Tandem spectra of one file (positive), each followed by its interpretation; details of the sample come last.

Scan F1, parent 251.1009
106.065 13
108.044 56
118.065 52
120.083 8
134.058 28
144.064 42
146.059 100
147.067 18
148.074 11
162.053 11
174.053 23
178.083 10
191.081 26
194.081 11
Tentative composition C12H15N2O4+. Retention time: 68 s.
Assigned peaks: 194.081 C10H12NO3+ (C2H3NO lost) | 191.081 C10H11N2O2+ (C2H4O2 lost) | 174.053 C10H8NO2+ (C2H7NO2 lost) | 162.053 C9H8NO2+ (C3H7NO2 lost) | 148.074 C9H10NO+ | 146.059 C9H8NO+ | 144.064 C6H10NO3+ | 134.058 C8H8NO+ | 118.065 C8H8N+ | 108.044 C6H6NO+ | 106.065 C7H8N+

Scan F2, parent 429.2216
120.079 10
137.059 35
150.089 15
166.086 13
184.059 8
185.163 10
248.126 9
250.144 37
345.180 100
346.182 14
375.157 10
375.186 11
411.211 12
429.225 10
Precursor loses H2O to 411.211. Candidate ion formulas, none certain: C20H33N2O8+ (score 0.46, explains 85%). Retention time: 61 s.

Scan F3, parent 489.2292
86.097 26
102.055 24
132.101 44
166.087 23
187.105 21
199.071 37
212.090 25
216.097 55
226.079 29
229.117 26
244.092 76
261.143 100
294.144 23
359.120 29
[M+H]+ of C19H32N6O9; a weak lead is CCC(C)C(NC(=O)C(CC(N)=O)NC(=O)C(CCC(=O)O)NC(=O)C(N)CC(N)=O)C(=O)O or something close to it. Retention time: 62 s.
Chance of each structure for C19H32N6O9 [M+H]+: CCC(C)C(NC(=O)C(CC(N)=O)NC(=O)C(CCC(=O)O)NC(=O)C(N)CC(N)=O)C(=O)O, p=25% | CC(C)CC(NC(=O)C(CC(N)=O)NC(=O)C(CCC(=O)O)NC(=O)C(N)CC(N)=O)C(=O)O (in silico), p=8% | other, p=67%
Assigned peaks: 294.144 C14H20N3O4+ | 244.092 C9H14N3O5+ | 216.097 C8H14N3O4+ | 166.087 C9H12NO2+ | 132.101 C6H14NO2+ | 102.055 C4H8NO2+ | 86.097 C5H12N+

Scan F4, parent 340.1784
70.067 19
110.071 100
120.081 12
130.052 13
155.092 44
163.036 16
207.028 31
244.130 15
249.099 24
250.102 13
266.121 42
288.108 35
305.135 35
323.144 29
Unassigned. Retention time: 65 s.

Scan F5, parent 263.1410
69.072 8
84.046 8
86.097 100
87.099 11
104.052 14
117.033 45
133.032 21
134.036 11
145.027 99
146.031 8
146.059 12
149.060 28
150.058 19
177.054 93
By mass alone: 86.097 C5H12N+, 84.046 C4H6NO+. Retention time: 67 s.

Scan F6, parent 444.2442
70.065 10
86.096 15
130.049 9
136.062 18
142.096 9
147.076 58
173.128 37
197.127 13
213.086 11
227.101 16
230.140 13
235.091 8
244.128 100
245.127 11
Likely formula C19H33N5O7 ([M+H]+, ion C19H34N5O7+). A better scan would help confirm this. Retention time: 66 s.
Chance of each structure for C19H33N5O7 [M+H]+: CCC(C)C(NC(=O)C(N)CO)C(=O)N1CCCC1C(=O)NC(CCC(N)=O)C(=O)O (in silico), p=11% | CC(C)CC(NC(=O)C(N)CO)C(=O)N1CCCC1C(=O)NC(CCC(N)=O)C(=O)O (in silico), p=6% | other, p=83%
Assigned peaks: 244.128 C10H18N3O4+ | 235.091 C8H15N2O6+ | 227.101 C10H15N2O4+ | 213.086 C9H13N2O4+ | 197.127 C10H17N2O2+ | 173.128 C8H17N2O2+ | 147.076 C5H11N2O3+ | 142.096 C6H12N3O+ | 130.049 C5H8NO3+ | 86.096 C5H12N+ | 70.065 C4H8N+

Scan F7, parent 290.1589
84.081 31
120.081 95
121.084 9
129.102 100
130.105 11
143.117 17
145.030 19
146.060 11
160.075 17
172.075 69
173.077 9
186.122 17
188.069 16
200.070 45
By mass alone: 120.081 C8H10N+, 84.081 C5H10N+. Retention time: 62 s.

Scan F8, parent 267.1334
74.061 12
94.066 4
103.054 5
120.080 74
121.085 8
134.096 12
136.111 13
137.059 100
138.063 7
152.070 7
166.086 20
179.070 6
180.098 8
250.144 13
Tentative composition C13H19N2O4+. The call may need more than this one scan. Retention time: 62 s.
Assigned peaks: 179.070 C10H11O3+ (C3H8N2O lost) | 166.086 C9H12NO2+ | 152.070 C8H10NO2+ | 137.059 C8H9O2+ | 136.111 C9H14N+ | 134.096 C9H12N+ | 120.080 C8H10N+ | 103.054 C8H7+ | 94.066 C6H8N+ | 74.061 C3H8NO+

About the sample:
Source given for the study: food metagenome
Mass spectrometer: maXis
Preparation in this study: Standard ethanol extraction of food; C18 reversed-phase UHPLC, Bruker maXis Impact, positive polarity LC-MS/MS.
Sample metadata: extract: ethanol; material: Peanut_butter; method: C18 RP-UHPLC, maXis Impact, positive LC-MS/MS
Title: GFOP - Food - Plate13 complex
Tags: Global FoodOmics, GFOP, food, complex foods, metabolome, microbiome
Repository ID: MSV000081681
